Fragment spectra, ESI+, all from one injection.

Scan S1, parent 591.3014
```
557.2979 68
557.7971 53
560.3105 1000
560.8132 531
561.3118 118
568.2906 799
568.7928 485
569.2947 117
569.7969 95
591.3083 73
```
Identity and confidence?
Ion formula probably C33H41N4O6+. What was isolated is the M+2 isotope of that ion. Observed at 4.0 min.

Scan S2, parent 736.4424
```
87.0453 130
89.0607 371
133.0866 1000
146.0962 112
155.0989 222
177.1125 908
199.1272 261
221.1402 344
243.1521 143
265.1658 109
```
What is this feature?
Ion formula probably C32H66NO17+. This spectrum alone may not be enough to confirm it. Observed at 4.3 min.
Fragment ions: 89.0607 C4H9O2+ | 87.0453 C4H7O2+

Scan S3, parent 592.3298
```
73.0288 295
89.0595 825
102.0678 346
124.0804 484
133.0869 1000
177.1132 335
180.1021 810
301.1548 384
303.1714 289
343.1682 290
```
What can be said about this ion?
Ion formula probably C28H50NO12+. Observed at 5.4 min.
Fragment ions: 303.1714 C22H23O+ | 301.1548 C22H21O+ | 180.1021 C10H14NO2+ | 89.0595 C4H9O2+ | 73.0288 C3H5O2+

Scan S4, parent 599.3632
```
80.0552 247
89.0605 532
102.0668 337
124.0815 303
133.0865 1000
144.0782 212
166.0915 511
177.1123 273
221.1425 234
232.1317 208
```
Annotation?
Ion formula probably C28H55O13+. Observed at 5.7 min.
Fragment ions: 89.0605 C4H9O2+
Chance of each structure for C28H58O15 [M+H-2H2O]+: HO-PEG14-OH, OCCOCCOCCOCCOCCOCCOCCOCCOCCOCCOCCOCCOCCOCCO, p=30% | something else, p=70%

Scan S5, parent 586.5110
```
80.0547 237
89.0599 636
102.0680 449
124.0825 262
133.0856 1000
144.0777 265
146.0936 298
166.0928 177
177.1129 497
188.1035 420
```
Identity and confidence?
Ion formula probably C34H68NO6+. This spectrum alone may not be enough to confirm it. Observed at 5.7 min.

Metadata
Source: Homo sapiens
MS platform: maXis
Preparation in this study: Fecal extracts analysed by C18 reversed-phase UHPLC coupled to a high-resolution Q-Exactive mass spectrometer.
Material: feces
Clinical group: Crohn's disease
Title: IBD Severity Part 2 Human Samples
Tags: Human, IBD, Fecal, Serum
